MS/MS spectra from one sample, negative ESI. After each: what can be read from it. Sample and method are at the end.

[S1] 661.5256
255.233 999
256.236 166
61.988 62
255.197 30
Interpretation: Ranked ion formulas (unconfirmed): C37H73O9-, score 0.89. Retention 8.5 min. Energy setting: 30.

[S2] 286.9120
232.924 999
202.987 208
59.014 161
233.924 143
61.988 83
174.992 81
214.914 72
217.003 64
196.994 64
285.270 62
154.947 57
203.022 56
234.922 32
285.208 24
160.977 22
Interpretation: Reads as inorganic or metal-containing ion. Retention 10.5 min. Energy setting: 30.

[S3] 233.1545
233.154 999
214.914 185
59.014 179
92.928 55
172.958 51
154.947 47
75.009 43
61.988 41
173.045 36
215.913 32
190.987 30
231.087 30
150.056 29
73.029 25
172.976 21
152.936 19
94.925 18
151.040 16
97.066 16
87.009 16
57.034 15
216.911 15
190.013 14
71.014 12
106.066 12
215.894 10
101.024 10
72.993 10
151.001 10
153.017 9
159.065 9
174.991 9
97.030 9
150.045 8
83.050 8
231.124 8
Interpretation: Composition C15H21O2-; not identified further. Retention 13.2 min. Energy setting: 30.

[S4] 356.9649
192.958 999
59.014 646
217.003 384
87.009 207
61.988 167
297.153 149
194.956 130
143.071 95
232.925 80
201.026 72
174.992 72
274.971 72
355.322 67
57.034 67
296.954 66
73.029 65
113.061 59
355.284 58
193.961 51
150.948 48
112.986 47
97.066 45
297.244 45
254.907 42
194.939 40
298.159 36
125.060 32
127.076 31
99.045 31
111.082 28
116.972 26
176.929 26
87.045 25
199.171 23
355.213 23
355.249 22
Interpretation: Low-mass fragments fit 143.071 C7H11O3-, 113.061 C6H9O2-, 87.009 C3H3O3-, 73.029 C3H5O2-, 59.014 C2H3O2-, 57.034 C3H5O-. The spectrum may be mixed. Retention 11.6 min. Energy setting: 30.

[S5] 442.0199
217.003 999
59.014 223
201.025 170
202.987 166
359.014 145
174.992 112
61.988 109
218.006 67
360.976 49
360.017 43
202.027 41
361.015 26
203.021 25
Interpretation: Ranked ion formulas (unconfirmed): C15H12N3O11S-, score 0.60. Low-mass fragments fit 59.014 C2H3O2-. The spectrum may be mixed. Retention 13.5 min. Energy setting: 30.

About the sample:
Instrument: Thermo Q Exactive Orbitrap
Preparation in this study: Serum (30 µL) extracted by micro-scale MTBE/methanol liquid-liquid extraction; UHPLC with C18 BEH column, Q Exactive Orbitrap, negative ESI, m/z 100-1500, resolution 70000.
Run type: pooled QC
Run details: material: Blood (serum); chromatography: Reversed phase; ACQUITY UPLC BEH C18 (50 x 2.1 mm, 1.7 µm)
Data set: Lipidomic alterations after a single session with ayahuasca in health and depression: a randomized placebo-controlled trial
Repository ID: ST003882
